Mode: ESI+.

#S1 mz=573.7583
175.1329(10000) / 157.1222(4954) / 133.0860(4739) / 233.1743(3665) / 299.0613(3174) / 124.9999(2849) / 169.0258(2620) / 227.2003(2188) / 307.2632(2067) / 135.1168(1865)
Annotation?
Fragments with one fitting formula: 135.1168 C10H15+. Retention time: 35.9 min.

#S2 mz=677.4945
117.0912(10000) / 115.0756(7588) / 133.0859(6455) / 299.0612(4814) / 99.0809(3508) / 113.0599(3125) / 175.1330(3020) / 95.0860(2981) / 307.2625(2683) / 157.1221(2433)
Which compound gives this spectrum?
Fragments with one fitting formula: 115.0756 C6H11O2+, 99.0809 C6H11O+, 95.0860 C7H11+. Retention time: 35.9 min.

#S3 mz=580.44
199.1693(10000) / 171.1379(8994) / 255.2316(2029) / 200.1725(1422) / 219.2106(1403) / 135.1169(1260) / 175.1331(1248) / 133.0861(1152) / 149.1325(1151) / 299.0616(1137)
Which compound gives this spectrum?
Fragments with one fitting formula: 149.1325 C11H17+, 135.1169 C10H15+. Retention time: 36.0 min.

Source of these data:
Organism or sample type: Theonella swinhoei
Mass spectrometer: Q Exactive
Study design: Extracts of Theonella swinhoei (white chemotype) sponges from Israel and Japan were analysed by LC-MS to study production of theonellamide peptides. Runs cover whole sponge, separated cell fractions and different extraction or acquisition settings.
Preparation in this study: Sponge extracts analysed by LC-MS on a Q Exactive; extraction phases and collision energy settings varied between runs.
Title: Theonella swinhoei (white chemotype)
MassIVE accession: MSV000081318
